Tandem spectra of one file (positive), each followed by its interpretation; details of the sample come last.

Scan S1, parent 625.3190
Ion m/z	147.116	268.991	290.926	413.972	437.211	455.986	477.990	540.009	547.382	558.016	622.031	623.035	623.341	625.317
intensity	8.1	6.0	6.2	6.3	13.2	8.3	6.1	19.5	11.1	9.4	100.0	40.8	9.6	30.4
Best ion formula, uncertain: C30H50NaO12+. This scan alone may not settle the call. Some main peaks are unassigned, so the spectrum may be mixed. Retention time: 5.7 min.

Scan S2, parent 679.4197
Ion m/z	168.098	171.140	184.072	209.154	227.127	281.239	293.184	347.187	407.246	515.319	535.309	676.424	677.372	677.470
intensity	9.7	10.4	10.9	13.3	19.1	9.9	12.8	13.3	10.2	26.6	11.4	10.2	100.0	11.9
No confident match or formula. Retention time: 5.8 min.

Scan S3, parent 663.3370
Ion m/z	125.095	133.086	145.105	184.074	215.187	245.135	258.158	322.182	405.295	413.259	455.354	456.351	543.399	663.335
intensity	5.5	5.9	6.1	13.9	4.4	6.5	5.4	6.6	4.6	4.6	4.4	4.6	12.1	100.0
Small ions: 133.086 C6H13O3+. Often a marker: 133.086 (polyethylene glycol unit); isomers are possible. Retention time: 6.1 min.

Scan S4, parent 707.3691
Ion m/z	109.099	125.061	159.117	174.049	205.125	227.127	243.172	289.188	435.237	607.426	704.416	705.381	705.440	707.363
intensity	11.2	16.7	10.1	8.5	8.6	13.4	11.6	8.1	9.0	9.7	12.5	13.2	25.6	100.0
Small ions: 159.117 C12H15+. Retention time: 6.1 min.

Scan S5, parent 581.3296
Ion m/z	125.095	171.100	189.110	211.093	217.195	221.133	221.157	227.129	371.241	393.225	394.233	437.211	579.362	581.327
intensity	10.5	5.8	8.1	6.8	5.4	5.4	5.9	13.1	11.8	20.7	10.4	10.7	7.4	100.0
ann	C6H14NaO+	C7H16NaO3+	-	C9H16NaO4+	C16H25+	C17H17+	-	C12H19O4+	-	C20H34NaO6+	-	-	-	C29H50NaO10+ precursor
Best ion formula, uncertain: C29H50NaO10+. Retention time: 6.3 min.

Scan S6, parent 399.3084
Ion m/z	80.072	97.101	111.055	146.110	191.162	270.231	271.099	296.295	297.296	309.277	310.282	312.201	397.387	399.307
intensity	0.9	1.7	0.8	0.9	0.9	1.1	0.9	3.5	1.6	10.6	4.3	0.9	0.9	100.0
Small ions: 111.055 C5H7N2O+, 97.101 C7H13+. Retention time: 6.7 min.

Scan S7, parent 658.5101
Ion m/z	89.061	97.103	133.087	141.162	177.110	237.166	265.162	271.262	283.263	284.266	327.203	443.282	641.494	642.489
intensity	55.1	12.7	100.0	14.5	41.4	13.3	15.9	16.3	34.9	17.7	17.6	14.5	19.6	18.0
ann	C4H9O2+	-	C6H13O3+	-	-	-	-	C17H35O2+	C18H35O2+	-	C14H31O8+	-	-	-
Ion C33H72NO11+, likely [M+NH4]+ of C33H68O11; structure open. Likely class: Organooxygen compounds. Retention time: 6.8 min.
Candidates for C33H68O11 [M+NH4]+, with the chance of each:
- C13-Alcohol-10-ethoxylate, CCCCCCCCCCCCCOCCOCCOCCOCCOCCOCCOCCOCCOCCOCCO (31%)
- something else (69%)

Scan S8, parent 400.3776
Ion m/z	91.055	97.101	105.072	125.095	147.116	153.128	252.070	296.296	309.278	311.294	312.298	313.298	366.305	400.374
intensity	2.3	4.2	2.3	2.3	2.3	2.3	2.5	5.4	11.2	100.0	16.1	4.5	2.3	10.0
ann	-	C7H13+	-	-	-	-	-	C19H38NO+	-	C20H39O2+ (C4H11NO lost)	-	-	-	-
[M]+ of C24H50NO3; a weak lead is 2-hydroxyethyl-dimethyl-(2-octadecanoyloxyethyl)azanium, CCCCCCCCCCCCCCCCCC(=O)OCC[N+](C)(C)CCO or something close to it. Retention time: 6.9 min.
Candidates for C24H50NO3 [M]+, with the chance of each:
- 2-hydroxyethyl-dimethyl-(2-octadecanoyloxyethyl)azanium, CCCCCCCCCCCCCCCCCC(=O)OCC[N+](C)(C)CCO (56%)
- something else (44%)

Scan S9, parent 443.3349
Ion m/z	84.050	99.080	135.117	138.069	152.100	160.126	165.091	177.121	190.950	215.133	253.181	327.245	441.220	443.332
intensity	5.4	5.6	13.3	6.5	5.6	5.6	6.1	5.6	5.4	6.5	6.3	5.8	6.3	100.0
Best ion formula, uncertain: C23H48NaO6+. Another ion of the same compound would help confirm this. Retention time: 6.9 min.

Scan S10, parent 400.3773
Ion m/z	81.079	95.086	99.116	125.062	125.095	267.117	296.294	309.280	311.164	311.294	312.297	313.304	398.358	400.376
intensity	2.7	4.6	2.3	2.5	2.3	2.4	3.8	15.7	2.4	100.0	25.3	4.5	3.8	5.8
ann	-	C7H11+	-	-	-	-	-	-	-	C20H39O2+ (C4H11NO lost)	-	-	-	C24H50NO3+ precursor
Best ion formula, uncertain: C24H50NO3+. This scan alone may not settle the call. Retention time: 6.9 min.

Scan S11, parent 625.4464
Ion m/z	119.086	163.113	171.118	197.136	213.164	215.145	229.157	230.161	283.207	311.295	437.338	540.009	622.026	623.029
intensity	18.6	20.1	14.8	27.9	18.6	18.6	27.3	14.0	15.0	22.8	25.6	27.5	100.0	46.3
Small ions: 171.118 C13H15+, 119.086 C9H11+. Retention time: 7.1 min.

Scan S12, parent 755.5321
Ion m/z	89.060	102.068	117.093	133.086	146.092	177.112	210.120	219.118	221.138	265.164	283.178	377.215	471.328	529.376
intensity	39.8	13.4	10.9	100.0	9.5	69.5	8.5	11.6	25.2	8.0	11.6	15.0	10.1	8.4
Small ions: 146.092 C5H12N3O2+, 89.060 C4H9O2+. Often a marker: 89.060 (polyethylene glycol unit); isomers are possible. Retention time: 7.5 min.

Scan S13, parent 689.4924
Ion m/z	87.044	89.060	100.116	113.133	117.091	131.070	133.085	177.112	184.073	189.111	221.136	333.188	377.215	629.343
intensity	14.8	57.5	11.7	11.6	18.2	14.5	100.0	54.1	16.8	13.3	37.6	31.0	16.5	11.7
Small ions: 117.091 C6H13O2+, 113.133 C8H17+, 89.060 C4H9O2+, 87.044 C4H7O2+. Often a marker: 89.060 (polyethylene glycol unit); isomers are possible. Retention time: 7.5 min.

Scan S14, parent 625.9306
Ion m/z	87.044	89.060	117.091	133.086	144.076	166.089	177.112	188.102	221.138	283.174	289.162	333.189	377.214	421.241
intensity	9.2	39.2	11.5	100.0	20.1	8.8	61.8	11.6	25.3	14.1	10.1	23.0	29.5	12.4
Small ions: 144.076 C5H10N3O2+, 89.060 C4H9O2+, 87.044 C4H7O2+. Often a marker: 89.060 (polyethylene glycol unit); isomers are possible. Retention time: 7.5 min.

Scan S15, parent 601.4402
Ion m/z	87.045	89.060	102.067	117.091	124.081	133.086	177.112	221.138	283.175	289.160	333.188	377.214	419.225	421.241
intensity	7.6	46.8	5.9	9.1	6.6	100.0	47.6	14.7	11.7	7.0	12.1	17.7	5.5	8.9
Small ions: 89.060 C4H9O2+, 87.045 C4H7O2+. Often a marker: 89.060 (polyethylene glycol unit); isomers are possible. Retention time: 7.6 min.

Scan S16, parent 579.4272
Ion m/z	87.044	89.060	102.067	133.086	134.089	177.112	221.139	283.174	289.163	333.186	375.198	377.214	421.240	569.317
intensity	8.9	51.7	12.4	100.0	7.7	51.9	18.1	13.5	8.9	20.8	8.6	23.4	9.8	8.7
Small ions: 89.060 C4H9O2+, 87.044 C4H7O2+. Often a marker: 89.060 (polyethylene glycol unit); isomers are possible. Retention time: 7.6 min.

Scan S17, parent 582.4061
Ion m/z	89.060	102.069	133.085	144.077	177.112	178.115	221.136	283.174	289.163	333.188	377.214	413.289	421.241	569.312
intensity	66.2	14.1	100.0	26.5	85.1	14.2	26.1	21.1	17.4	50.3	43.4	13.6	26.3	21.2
Small ions: 89.060 C4H9O2+. Often a marker: 89.060 (polyethylene glycol unit); isomers are possible. Retention time: 7.6 min.

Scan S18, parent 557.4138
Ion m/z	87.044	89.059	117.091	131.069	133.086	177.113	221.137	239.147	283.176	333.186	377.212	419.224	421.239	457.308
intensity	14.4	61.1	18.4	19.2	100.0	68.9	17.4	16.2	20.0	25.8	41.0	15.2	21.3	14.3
Small ions: 89.059 C4H9O2+, 87.044 C4H7O2+. Often a marker: 89.059 (polyethylene glycol unit); isomers are possible. Retention time: 7.6 min.

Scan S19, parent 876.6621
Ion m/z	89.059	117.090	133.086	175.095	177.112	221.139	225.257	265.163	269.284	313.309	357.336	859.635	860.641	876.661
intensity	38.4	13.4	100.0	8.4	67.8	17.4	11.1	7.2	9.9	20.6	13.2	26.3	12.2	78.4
ann	C4H9O2+	C6H13O2+	C6H13O3+	-	C8H17O4+	C10H21O5+	C16H33+	-	C18H37O+	C20H41O2+	C22H45O3+	C44H91O15+ (NH3 lost)	-	C44H94NO15+ precursor
[M+NH4]+ of C44H90O15; a weak lead is CCCCCCCCCCCCCCCCOCCOCCOCCOCCOCCOCCOCCOCCOCCOCCOCCOCCOCCOCCO or something close to it. Retention time: 7.7 min.
Candidates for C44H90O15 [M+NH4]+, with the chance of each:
- CCCCCCCCCCCCCCCCOCCOCCOCCOCCOCCOCCOCCOCCOCCOCCOCCOCCOCCOCCO (33%)
- something else (67%)

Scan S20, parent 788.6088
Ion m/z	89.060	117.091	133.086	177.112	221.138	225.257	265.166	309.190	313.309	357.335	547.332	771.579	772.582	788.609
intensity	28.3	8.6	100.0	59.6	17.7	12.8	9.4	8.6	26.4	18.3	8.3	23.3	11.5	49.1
ann	C4H9O2+	C6H13O2+	C6H13O3+	C8H17O4+	C10H21O5+	C16H33+	C12H25O6+	C14H29O7+	C20H41O2+	C22H45O3+	C24H51O13+	C40H83O13+ (NH3 lost)	-	C40H86NO13+ precursor
[M+NH4]+ of C40H82O13; a weak lead is CCCCCCCCCCCCCCCCOCCOCCOCCOCCOCCOCCOCCOCCOCCOCCOCCOCCO or something close to it. Retention time: 7.7 min.
Candidates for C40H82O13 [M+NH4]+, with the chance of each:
- CCCCCCCCCCCCCCCCOCCOCCOCCOCCOCCOCCOCCOCCOCCOCCOCCOCCO (35%)
- CCCCCCCCCCCCC(CC)COCCOCCOCCOCCOCCOCCOCCOCCOCCOCCOCCOCCO (3%)
- something else (62%)

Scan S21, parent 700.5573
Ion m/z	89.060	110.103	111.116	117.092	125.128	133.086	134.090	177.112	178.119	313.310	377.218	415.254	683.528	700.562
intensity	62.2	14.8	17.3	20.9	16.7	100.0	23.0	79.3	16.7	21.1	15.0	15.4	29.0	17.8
ann	C4H9O2+	-	-	C6H13O2+	-	C6H13O3+	-	C8H17O4+	-	C20H41O2+	C18H33O8+	C18H39O10+	C36H75O11+ (NH3 lost)	C36H78NO11+ precursor
Likely CCCCCCCCCCCCCCCCOCCOCCOCCOCCOCCOCCOCCOCCOCCOCCO or a close isomer (C36H74O11, [M+NH4]+). Retention time: 7.8 min.
Candidates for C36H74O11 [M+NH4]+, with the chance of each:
- CCCCCCCCCCCCCCCCOCCOCCOCCOCCOCCOCCOCCOCCOCCOCCO (71%)
- something else (29%)

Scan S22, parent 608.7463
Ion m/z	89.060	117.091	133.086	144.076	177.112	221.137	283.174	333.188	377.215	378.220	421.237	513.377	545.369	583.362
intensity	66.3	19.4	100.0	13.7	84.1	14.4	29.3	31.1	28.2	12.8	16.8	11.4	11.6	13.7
Small ions: 89.060 C4H9O2+. Often a marker: 89.060 (polyethylene glycol unit); isomers are possible. Retention time: 7.9 min.

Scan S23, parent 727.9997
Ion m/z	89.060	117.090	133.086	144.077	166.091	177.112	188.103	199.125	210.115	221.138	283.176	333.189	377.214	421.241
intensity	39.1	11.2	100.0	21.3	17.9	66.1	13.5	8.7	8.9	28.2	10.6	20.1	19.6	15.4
Small ions: 89.060 C4H9O2+. Often a marker: 89.060 (polyethylene glycol unit); isomers are possible. Retention time: 8.0 min.

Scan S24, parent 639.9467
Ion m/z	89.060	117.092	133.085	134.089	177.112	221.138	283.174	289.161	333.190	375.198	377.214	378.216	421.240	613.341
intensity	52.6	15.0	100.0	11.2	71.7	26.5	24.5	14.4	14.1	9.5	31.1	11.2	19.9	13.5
Small ions: 117.092 C6H13O2+, 89.060 C4H9O2+. Often a marker: 89.060 (polyethylene glycol unit); isomers are possible. Retention time: 8.1 min.

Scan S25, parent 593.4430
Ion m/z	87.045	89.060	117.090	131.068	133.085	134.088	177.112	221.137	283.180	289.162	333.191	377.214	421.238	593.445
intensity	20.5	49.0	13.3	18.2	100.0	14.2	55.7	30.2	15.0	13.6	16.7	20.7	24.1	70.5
ann	C4H7O2+	-	-	-	-	-	-	-	-	-	C16H29O7+	-	-	C35H61O7+ precursor
Best ion formula, uncertain: C35H61O7+. This scan alone may not settle the call. Retention time: 8.2 min.

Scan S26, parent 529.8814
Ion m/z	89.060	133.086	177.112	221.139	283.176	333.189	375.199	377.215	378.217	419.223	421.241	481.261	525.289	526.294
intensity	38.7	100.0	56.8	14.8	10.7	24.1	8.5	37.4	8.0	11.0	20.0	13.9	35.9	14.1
Small ions: 89.060 C4H9O2+. Often a marker: 89.060 (polyethylene glycol unit); isomers are possible. Retention time: 8.2 min.

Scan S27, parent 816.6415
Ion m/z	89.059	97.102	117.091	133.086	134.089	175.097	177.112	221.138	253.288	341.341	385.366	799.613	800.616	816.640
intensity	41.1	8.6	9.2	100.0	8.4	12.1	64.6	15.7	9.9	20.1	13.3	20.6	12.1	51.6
ann	C4H9O2+	-	C6H13O2+	C6H13O3+	-	C8H15O4+	C8H17O4+	C10H21O5+	C18H37+	C22H45O2+	C24H49O3+	C42H87O13+ (NH3 lost)	-	C42H90NO13+ precursor
[M+NH4]+ of C42H86O13; a weak lead is CCCCCCCCCCCCCCCCCCOCCOCCOCCOCCOCCOCCOCCOCCOCCOCCOCCOCCO or something close to it. Retention time: 8.3 min.
Candidates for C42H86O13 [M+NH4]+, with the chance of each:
- CCCCCCCCCCCCCCCCCCOCCOCCOCCOCCOCCOCCOCCOCCOCCOCCOCCOCCO (40%)
- CC(CCC(COCCOCCOCCOCCOCCOCCOCCOCCOCCOCCOCCOCCO)C(C)CC(C)(C)C)CC(C)(C)C (3%)
- something else (57%)

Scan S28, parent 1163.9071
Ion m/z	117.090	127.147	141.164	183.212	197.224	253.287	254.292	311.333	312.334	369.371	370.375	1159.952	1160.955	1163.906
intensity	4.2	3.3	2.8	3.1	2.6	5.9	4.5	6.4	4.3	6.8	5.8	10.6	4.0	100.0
Small ions: 141.164 C10H21+. Retention time: 8.5 min.

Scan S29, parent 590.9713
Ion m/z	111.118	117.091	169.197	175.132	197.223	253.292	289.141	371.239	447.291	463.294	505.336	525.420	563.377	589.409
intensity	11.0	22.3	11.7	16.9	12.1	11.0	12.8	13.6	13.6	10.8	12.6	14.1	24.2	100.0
No confident match or formula. Retention time: 8.6 min.

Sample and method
Organism: Homo sapiens
MS platform: maXis
Study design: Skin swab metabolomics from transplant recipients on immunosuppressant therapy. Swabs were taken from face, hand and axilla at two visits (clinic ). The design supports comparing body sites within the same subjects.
Time: clinic visit
Extract: methanol 100%
Clinical group: transplant recipients, chronic illness
Side: Right
Treatment: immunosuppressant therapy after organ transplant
Material: hand skin swab
Method: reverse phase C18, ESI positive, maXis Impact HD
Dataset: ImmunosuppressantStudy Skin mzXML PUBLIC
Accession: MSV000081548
